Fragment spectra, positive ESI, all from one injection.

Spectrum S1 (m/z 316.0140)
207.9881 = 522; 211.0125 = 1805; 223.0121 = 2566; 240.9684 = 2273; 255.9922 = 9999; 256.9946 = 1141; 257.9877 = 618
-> Tentative composition C12H14NO3S3+. Eluted at 521 s.
Assigned peaks: 255.9922 C10H10NOS3+ (C2H4O2 lost); 240.9684 C9H7NOS3+•; 223.0121 C10H9NOS2+•; 211.0125 C9H9NOS2+•; 207.9881 C9H6NOS2+ (C3H8O2S lost)

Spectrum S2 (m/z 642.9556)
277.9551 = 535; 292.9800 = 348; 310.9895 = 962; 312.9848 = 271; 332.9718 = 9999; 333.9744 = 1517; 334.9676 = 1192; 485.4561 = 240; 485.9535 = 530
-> Likely inorganic or metal-containing ion. Eluted at 489 s.

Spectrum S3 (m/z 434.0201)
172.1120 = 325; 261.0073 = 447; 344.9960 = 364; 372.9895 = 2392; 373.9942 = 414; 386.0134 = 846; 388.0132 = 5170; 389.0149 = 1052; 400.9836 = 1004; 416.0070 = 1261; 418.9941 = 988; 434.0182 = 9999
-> Mass differences fit H2O to 416.0070, CH2O2 to 388.0132. Fragments with one fitting formula: 172.1120 C12H14N+. No formula scored well. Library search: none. Eluted at 522 s.

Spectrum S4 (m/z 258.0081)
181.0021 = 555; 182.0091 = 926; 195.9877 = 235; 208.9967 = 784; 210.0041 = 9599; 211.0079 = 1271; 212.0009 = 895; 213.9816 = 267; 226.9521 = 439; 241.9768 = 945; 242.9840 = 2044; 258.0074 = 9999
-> Tentative composition C10H12NOS3+. Eluted at 507 s.
Structure candidates for C10H11NOS3 [M+H]+, most likely first: CSc1cc(O)c(SC)c2sc(C)nc12 (in silico): 0.13; something else: 0.87
Assigned peaks: 258.0074 precursor; 242.9840 C9H9NOS3+•; 241.9768 C9H8NOS3+ (CH4 lost); 210.0041 C9H8NOS2+ (CH4S lost); 182.0091 C8H8NS2+ (C2H4OS lost)

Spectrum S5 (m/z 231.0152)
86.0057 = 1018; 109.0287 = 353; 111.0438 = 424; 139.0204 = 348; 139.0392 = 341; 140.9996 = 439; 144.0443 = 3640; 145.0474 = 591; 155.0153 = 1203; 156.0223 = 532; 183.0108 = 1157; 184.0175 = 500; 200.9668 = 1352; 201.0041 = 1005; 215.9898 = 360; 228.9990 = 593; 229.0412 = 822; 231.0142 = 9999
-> Mass differences fit CH2O to 201.0041, CH4S to 183.0108. Fragments with one fitting formula: 139.0392 C7H7O3+, 111.0438 C6H7O2+, 109.0287 C6H5O2+. No formula scored well. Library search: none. Eluted at 486 s.

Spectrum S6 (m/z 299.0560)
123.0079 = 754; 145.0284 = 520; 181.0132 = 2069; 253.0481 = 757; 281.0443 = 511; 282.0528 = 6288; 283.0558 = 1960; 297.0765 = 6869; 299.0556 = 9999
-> Ion C16H11O6+, likely [M+H]+ of C16H10O6; structure open. Eluted at 528 s.
Structure candidates for C16H10O6 [M+H]+, most likely first: Irisone B, O=c1c(-c2ccccc2O)coc2cc3c(c(O)c12)OCO3: 0.27; Irilone, O=c1c(-c2ccc(O)cc2)coc2cc3c(c(O)c12)OCO3: 0.10; O=c1cc(-c2ccccc2O)oc2cc3c(c(O)c12)OCO3 (in silico): 0.06; something else: 0.57
Assigned peaks: 299.0556 precursor; 282.0528 C16H10O5+•; 281.0443 C16H9O5+ (H2O lost); 253.0481 C15H9O4+ (CH2O2 lost); 181.0132 C8H5O5+ (C8H6O lost); 145.0284 C9H5O2+ (C7H6O4 lost)

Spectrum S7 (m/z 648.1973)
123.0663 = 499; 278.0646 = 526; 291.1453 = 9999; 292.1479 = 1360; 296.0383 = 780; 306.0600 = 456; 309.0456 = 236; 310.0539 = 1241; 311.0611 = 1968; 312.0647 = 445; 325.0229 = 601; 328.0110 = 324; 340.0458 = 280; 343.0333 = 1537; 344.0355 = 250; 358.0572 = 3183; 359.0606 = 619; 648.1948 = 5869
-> Tentative composition C32H34N5O6S2+. Eluted at 483 s.
Assigned peaks: 648.1948 precursor; 278.0646 C13H12NO6+; 123.0663 C5H7N4+

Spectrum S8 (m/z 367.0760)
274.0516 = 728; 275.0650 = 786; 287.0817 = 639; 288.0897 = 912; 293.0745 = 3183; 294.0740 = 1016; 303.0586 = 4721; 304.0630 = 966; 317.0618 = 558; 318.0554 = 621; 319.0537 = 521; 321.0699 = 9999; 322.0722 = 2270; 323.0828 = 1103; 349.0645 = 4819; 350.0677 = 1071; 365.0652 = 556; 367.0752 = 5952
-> Ion C19H15N2O4S+, likely [M+H]+ of C19H14N2O4S; structure open. Eluted at 534 s.
Assigned peaks: 367.0752 precursor; 349.0645 C19H13N2O3S+ (H2O lost); 321.0699 C18H13N2O2S+ (CH2O2 lost); 319.0537 C18H11N2O2S+ (CH4O2 lost); 303.0586 C18H11N2OS+ (CH2O2 + H2O lost); 293.0745 C17H13N2OS+ (C2H2O3 lost); 287.0817 C18H11N2O2+ (CH4O2S lost)

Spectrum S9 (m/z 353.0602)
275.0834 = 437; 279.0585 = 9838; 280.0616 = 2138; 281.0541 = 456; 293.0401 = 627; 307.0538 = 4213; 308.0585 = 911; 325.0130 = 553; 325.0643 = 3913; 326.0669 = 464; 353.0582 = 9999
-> Ion C18H13N2O4S+, likely [M+H]+ of C18H12N2O4S; structure open. This scan alone may not settle the call. Eluted at 511 s.
Assigned peaks: 353.0582 precursor; 325.0643 C17H13N2O3S+ (CO lost); 307.0538 C17H11N2O2S+ (CH2O2 lost); 279.0585 C16H11N2OS+ (C2H2O3 lost)

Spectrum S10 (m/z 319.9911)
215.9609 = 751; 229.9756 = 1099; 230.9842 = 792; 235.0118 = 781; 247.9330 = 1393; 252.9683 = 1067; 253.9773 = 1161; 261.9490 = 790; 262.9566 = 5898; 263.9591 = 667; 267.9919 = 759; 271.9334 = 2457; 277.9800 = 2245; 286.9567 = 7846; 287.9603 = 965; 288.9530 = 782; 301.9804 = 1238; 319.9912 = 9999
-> Likely inorganic or metal-containing ion. Eluted at 505 s.

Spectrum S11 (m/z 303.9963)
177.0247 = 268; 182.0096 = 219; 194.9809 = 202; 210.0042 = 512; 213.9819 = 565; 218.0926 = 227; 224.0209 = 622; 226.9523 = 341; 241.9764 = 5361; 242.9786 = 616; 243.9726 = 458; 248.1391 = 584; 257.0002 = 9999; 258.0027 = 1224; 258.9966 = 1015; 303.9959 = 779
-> Ranked ion formulas (unconfirmed): C12H12Cl2NO2S+ (58% of fragment height). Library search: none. Eluted at 519 s.

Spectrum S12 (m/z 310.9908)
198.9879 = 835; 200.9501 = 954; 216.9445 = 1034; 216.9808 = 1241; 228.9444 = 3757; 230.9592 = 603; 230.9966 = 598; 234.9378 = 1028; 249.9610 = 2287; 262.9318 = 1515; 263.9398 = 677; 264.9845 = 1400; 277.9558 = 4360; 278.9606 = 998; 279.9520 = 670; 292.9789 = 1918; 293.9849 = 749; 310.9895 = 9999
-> Likely inorganic or metal-containing ion. Eluted at 489 s.

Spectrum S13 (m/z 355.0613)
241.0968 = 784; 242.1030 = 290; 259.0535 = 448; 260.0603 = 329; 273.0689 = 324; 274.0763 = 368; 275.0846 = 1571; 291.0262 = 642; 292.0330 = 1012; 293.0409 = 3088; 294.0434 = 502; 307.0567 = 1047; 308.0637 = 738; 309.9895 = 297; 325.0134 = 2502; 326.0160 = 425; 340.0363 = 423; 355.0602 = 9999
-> Ion C15H19N2O2S3+, likely [M+H]+ of C15H18N2O2S3; structure open. Eluted at 491 s.
Assigned peaks: 355.0602 precursor; 340.0363 C14H16N2O2S3+•; 325.0134 C13H13N2O2S3+ (C2H6 lost); 308.0637 C14H16N2O2S2+•; 307.0567 C14H15N2O2S2+ (CH4S lost); 293.0409 C13H13N2O2S2+ (C2H6S lost); 292.0330 C13H12N2O2S2+•; 291.0262 C13H11N2O2S2+ (C2H8S lost); 275.0846 C14H15N2O2S+ (CH4S2 lost); 274.0763 C14H14N2O2S+•; 273.0689 C14H13N2O2S+ (CH6S2 lost); 260.0603 C13H12N2O2S+•; 259.0535 C13H11N2O2S+ (C2H8S2 lost)

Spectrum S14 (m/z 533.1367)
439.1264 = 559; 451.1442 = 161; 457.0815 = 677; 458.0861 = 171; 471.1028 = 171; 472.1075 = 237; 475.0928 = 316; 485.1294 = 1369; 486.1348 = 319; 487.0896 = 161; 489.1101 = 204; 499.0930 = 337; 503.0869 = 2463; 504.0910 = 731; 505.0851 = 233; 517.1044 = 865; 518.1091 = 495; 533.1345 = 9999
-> Mass differences fit CH4S to 485.1294. Ranked ion formulas (unconfirmed): C26H26N2NaO7S+ (76% of fragment height). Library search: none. Eluted at 486 s.

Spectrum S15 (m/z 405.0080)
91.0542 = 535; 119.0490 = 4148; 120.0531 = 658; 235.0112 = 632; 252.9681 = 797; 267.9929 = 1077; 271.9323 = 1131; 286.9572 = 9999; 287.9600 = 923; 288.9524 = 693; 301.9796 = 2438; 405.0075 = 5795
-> Likely inorganic or metal-containing ion. This scan alone may not settle the call. Eluted at 506 s.

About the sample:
Organism: Burkholderia
MS platform: impact
This injection: extract: ethyl acetate; genotype: wild type; strain: Burkholderia cenocepacia J2315; medium: LB
Study: Burkholderia trimethoprim LB
Accession: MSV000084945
